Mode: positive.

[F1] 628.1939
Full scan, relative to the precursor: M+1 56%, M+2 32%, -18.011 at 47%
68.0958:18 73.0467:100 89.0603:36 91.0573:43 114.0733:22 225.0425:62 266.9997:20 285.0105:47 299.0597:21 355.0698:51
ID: Likely siloxane background ion. Retention time: 42 s. Collision energy 50.

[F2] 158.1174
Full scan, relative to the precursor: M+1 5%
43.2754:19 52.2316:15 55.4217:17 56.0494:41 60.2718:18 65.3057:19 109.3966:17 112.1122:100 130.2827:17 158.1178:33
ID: Ion formula C8H16NO2+; adduct and structure open. This scan alone may not settle the call. Retention time: 14 s. Collision energy 50.

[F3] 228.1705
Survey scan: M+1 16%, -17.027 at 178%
70.0652:60[C4H8N+] 72.0808:49[C4H10N+] 84.0807:80[C5H10N+] 85.0391:33[C3H5N2O+] 99.0919:44[C5H11N2+] 112.0295:28 112.0757:36[C6H10NO+] 127.0868:57[C6H11N2O+] 183.1492:38[C10H19N2O+] 211.1449:100
ID: Ion formula C11H22N3O2+; adduct and structure open. Retention time: 24 s. Collision energy 50.

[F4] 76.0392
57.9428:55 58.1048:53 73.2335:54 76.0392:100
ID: Tentative composition C2H6NO2+. This scan alone may not settle the call. Much of the strong signal is not assigned to this ion. Retention time: 8 s. Collision energy 50.

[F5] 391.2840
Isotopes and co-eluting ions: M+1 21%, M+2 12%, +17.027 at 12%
57.0699:100[C4H9+] 63.9433:24 71.0856:54[C5H11+] 89.0598:88 106.0714:21 125.8587:23 149.0237:76[C8H5O3+] 154.9927:23
ID: Tentatively Diisooctyl phthalate, CC(C)CCCCCOC(=O)c1ccccc1C(=O)OCCCCCC(C)C or a related isomer (C24H38O4, [M+H]+). Class: Benzene and substituted derivatives. Retention time: 43 s. Collision energy 50.
Ranked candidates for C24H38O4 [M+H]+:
- Diisooctyl phthalate, CC(C)CCCCCOC(=O)c1ccccc1C(=O)OCCCCCC(C)C 0.34
- none of these 0.66

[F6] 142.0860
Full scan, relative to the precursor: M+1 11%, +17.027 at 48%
49.6268:9 54.6332:9 65.1050:13 70.0651:100[C4H8N+] 71.2823:9 96.0807:25[C6H10N+] 142.0860:65[precursor]
ID: Ion formula C7H12NO2+; adduct and structure open. Retention time: 4 s. Collision energy 50.
Ranked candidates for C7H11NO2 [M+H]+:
- CC1OC(=O)C2CCCN12 0.14
- none of these 0.86

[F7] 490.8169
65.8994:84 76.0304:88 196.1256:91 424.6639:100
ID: Likely inorganic or metal-containing ion. This scan alone may not settle the call. Retention time: 25 s. Collision energy 50.

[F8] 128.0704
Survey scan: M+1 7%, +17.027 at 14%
55.0542:34[C4H7+] 70.0651:39[C4H8N+] 82.0650:100[C5H8N+] 100.0760:42[C5H10NO+] 128.0707:65[precursor]
ID: C6H10NO2+; most likely C6H9NO2 as [M+H]+. No structure assigned. Retention time: 30 s. Collision energy 50.

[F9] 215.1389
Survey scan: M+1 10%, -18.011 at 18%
70.0650:100[C4H8N+] 72.0808:3 132.0663:2 215.1391:2[precursor]
ID: [M+H]+ of C10H18N2O3; probably H-Pro-Val-OH, CC(C)C(NC(=O)C1CCCN1)C(=O)O or a near isomer. Retention time: 7 s. Collision energy 50.
Ranked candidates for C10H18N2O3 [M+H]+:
- H-Pro-Val-OH, CC(C)C(NC(=O)C1CCCN1)C(=O)O 0.78
- none of these 0.22

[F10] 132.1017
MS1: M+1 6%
44.0494:13[C2H6N+] 56.0494:12[C3H6N+] 57.0334:34[C3H5O+] 58.0286:12[C2H4NO+] 58.0650:5[C3H8N+] 68.0494:6[C4H6N+] 69.0698:5[C5H9+] 84.0441:7[C4H6NO+] 86.0602:7[C4H8NO+] 86.0963:100[C5H12N+]
ID: [M+H]+ of C6H13NO2; probably Leucine, CC(C)CC(N)C(=O)O or a near isomer. Class: Carboxylic acids and derivatives. Retention time: 20 s. Collision energy 50.
Ranked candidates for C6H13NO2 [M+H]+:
- Leucine, CC(C)CC(N)C(=O)O 0.83
- none of these 0.17

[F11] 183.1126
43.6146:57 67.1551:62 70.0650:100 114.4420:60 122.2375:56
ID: Ion formula C9H15N2O2+; adduct and structure open. This scan alone may not settle the call. Much of the strong signal is not assigned to this ion. The spectrum may be mixed. Retention time: 27 s. Collision energy 50.

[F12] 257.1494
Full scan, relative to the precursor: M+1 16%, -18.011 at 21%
70.0608:8 70.0650:40[C4H8N+] 98.0598:91[C5H8NO+] 98.0963:100[C6H12N+] 112.1131:9 126.0550:12[C6H8NO2+] 146.1222:9
ID: C12H21N2O4+; most likely C12H20N2O4 as [M+H]+. No structure assigned. Class: Carboxylic acids and derivatives. Retention time: 22 s. Collision energy 50.
Ranked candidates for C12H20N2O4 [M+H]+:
- CCC(C)C(NC(=O)CN1CCCC1=O)C(=O)O 0.10
- CC(C)CC(NC(=O)C1CCCN1C=O)C(=O)O (in silico) 0.06
- CCC(C)C(NC(=O)C1CCCN1C=O)C(=O)O (in silico) 0.05
- CC(C)CC(NC(=O)CN1CCCC1=O)C(=O)O 0.03
- none of these 0.76

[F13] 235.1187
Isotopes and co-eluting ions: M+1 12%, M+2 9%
70.0653:43[C4H8N+ pyrrolinium (proline/pyrrolidine immonium)] 82.0529:12 110.0712:100[C5H8N3+ histidine immonium] 235.1194:70[precursor]
ID: [M+H]+ of C11H14N4O2, probably Cyclo(his-pro), O=C1C(Cc2cnc[nH]2)N=C(O)C2CCCN12. Retention time: 3 s. Collision energy 50.
Ranked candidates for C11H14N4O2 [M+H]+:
- Cyclo(his-pro), O=C1C(Cc2cnc[nH]2)N=C(O)C2CCCN12 0.85
- none of these 0.15

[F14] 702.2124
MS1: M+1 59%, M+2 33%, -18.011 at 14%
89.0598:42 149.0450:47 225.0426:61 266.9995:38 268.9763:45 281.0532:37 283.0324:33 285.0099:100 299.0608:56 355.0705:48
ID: Low-mass fragments fit 89.0598 C4H9O2+. Retention time: 42 s. Collision energy 50.

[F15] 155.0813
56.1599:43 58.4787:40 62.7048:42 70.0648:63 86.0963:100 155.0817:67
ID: Tentative composition C7H11N2O2+. This scan alone may not settle the call. Much of the strong signal is not assigned to this ion. The spectrum may be mixed. Retention time: 28 s. Collision energy 50.

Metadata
Sample origin: Escherichia coli
Instrument: Thermo Orbitrap Exploris 240
Material: culture supernatant
Dose: 4x MIC
Time: 2 h
Strain: clinical isolate
Run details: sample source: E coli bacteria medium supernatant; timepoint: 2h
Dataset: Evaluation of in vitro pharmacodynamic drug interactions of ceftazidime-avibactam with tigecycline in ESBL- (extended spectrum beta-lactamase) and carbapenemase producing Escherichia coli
